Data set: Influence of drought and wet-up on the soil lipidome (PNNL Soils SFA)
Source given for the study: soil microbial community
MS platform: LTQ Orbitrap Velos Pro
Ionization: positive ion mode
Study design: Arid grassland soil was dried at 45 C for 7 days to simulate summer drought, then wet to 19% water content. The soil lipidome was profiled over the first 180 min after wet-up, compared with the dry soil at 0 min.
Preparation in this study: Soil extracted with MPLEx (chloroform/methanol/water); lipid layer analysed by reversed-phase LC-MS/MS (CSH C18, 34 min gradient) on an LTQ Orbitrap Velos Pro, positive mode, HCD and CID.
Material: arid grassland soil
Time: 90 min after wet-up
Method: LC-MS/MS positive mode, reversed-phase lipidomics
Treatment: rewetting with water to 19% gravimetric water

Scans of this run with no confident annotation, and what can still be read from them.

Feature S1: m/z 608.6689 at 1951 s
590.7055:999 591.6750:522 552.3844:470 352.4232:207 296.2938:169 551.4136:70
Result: Reads as inorganic or metal-containing ion. (p = 0.80)

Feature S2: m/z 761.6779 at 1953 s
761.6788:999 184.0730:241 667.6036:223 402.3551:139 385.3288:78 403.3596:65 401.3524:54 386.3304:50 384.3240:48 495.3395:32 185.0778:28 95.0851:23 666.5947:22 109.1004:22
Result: Low-mass fragments fit 109.1004 C8H13+, 95.0851 C7H11+. No formula scored well. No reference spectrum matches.

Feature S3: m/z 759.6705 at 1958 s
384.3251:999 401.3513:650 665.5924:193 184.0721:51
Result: Ranked ion formulas (unconfirmed): C44H92N2O5P+ (60% of fragment height). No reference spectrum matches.

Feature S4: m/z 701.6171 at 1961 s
384.3253:999[C26H42NO+] 401.3516:300[C26H45N2O+] 355.2988:102[C25H39O+]
Result: Tentatively CCCCCCC(O)CCCCCCCCCCC(=O)NCc1cccc(CNC(=O)CCCCCCCCCCC(O)CCCCCC)c1 or a related isomer (C44H80N2O4, [M+H]+). Class: Fatty Acyls. (p = 0.53).
Ranked candidates for C44H80N2O4 [M+H]+: 0.53 CCCCCCC(O)CCCCCCCCCCC(=O)NCc1cccc(CNC(=O)CCCCCCCCCCC(O)CCCCCC)c1 | 0.47 none of these

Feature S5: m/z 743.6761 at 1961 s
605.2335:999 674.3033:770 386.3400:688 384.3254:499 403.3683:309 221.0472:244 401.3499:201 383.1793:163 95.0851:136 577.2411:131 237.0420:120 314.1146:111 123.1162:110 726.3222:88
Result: Low-mass fragments fit 123.1162 C9H15+, 95.0851 C7H11+. No formula scored well. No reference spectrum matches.

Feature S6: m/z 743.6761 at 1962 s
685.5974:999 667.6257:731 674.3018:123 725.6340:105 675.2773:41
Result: Ranked ion formulas (unconfirmed): C44H92N2O4P+ (57% of fragment height). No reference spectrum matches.

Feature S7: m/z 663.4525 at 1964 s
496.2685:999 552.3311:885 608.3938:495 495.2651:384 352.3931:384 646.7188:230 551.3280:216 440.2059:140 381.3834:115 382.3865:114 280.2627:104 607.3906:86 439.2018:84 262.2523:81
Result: The ion is C42H64O4P+.

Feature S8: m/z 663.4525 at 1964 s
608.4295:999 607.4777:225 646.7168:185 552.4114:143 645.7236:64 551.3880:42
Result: The ion is C42H64O4P+. This scan alone may not settle the call.

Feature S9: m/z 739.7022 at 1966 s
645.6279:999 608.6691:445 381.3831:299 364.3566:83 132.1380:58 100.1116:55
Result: Low-mass fragments fit 132.1380 C7H18NO+, 100.1116 C6H14N+. Ranked ion formulas (unconfirmed): C49H91N2O2+ (83% of fragment height). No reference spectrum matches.

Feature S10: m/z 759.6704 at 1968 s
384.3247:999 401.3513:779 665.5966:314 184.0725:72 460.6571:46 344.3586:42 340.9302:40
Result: Ranked ion formulas (unconfirmed): C44H92N2O5P+ (57% of fragment height). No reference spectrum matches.

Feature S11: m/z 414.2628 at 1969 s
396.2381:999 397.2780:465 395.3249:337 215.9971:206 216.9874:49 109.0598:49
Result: The ion is C25H36NO4+. This scan alone may not settle the call. Much of the strong signal is not assigned to this ion.

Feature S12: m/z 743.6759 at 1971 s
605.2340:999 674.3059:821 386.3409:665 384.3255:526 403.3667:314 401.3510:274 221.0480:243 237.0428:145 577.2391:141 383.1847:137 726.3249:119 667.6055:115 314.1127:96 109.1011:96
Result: Low-mass fragments fit 109.1011 C8H13+. No formula scored well. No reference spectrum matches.

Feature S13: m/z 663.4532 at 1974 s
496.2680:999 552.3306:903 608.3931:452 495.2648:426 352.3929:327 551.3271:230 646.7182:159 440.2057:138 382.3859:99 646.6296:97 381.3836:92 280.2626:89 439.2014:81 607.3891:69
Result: The ion is C42H64O4P+. Much of the strong signal is not assigned to this ion.

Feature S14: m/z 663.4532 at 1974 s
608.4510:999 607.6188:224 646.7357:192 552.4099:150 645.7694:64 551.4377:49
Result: The ion is C42H64O4P+. This scan alone may not settle the call. Much of the strong signal is not assigned to this ion.

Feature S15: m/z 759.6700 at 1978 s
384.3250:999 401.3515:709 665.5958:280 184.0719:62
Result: Ranked ion formulas (unconfirmed): C44H92N2O5P+ (61% of fragment height). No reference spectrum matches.

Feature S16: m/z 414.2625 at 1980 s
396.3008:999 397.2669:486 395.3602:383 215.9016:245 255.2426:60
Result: The ion is C25H36NO4+. This scan alone may not settle the call. Much of the strong signal is not assigned to this ion.

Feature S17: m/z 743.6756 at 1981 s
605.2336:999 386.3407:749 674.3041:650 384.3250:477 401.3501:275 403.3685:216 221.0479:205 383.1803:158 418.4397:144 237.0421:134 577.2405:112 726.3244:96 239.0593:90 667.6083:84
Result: Tentative composition C49H88N2NaO+. This scan alone may not settle the call.

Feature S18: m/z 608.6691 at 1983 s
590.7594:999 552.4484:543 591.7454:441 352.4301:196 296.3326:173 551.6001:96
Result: Reads as inorganic or metal-containing ion. (p = 0.80)

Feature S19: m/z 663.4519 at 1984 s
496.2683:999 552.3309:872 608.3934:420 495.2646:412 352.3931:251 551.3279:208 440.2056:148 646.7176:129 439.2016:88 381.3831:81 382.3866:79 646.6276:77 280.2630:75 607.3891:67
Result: The ion is C42H64O4P+.

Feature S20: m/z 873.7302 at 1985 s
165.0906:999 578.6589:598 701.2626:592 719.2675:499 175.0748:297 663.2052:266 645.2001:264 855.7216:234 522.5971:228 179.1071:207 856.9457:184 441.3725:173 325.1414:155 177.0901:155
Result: Losses from the precursor: H2O to 855.7216. No formula scored well. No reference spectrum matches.

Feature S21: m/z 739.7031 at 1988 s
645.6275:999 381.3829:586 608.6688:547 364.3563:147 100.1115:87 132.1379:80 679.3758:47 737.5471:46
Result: Ranked ion formulas (unconfirmed): C49H91N2O2+ (80% of fragment height). If C49H91N2O2+: assigned ions: 645.6275 C42H81N2O2+, 608.6688 C41H86NO+, 381.3829 C24H49N2O+, 364.3563 C24H46NO+, 132.1379 C7H18NO+, 100.1115 C6H14N+. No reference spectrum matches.

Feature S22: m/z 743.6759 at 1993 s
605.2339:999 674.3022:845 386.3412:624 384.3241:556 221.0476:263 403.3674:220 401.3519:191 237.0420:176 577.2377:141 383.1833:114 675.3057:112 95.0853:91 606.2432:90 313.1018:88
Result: The ion is C49H88N2NaO+. This scan alone may not settle the call.

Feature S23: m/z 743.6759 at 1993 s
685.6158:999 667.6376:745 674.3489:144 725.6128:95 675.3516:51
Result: The ion is C49H88N2NaO+. This scan alone may not settle the call.

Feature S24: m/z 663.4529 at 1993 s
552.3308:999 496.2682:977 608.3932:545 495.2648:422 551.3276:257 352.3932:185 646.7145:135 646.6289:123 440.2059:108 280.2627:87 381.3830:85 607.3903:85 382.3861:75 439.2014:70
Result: The ion is C42H64O4P+.

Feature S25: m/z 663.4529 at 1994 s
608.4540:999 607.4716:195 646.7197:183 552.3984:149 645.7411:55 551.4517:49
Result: The ion is C42H64O4P+. This scan alone may not settle the call. Much of the strong signal is not assigned to this ion.

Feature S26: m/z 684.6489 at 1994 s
282.2784:999[C18H36NO+] 666.6373:859[C42H84NO4+ (H2O lost)] 300.2888:430[C18H38NO2+] 264.2678:423[C18H34N+] 648.6282:387[C42H82NO3+ (2 H2O lost)] 265.2518:165[C18H33O+] 252.2681:98[C17H34N+] 384.3825:90[C24H50NO2+] 385.3286:89[C23H45O4+] 318.2992:63[C18H40NO3+] 630.6174:59[C42H80NO2+ (3 H2O lost)] 384.3252:54
Result: Tentatively the lipid Cer 42:0;O4 (C42H85NO5, [M+H]+). (p = 0.51)

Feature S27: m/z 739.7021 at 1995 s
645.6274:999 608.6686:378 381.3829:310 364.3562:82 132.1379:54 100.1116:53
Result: Low-mass fragments fit 132.1379 C7H18NO+, 100.1116 C6H14N+. Ranked ion formulas (unconfirmed): C49H91N2O2+ (86% of fragment height). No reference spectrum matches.

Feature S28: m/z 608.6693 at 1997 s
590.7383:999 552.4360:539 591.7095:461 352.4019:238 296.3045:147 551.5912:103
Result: Reads as inorganic or metal-containing ion. This scan alone may not settle the call. (p = 0.78)

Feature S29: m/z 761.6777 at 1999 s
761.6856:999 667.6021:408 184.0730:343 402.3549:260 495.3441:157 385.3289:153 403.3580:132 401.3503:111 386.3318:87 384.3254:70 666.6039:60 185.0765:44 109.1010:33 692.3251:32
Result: Low-mass fragments fit 109.1010 C8H13+. No formula scored well. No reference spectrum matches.
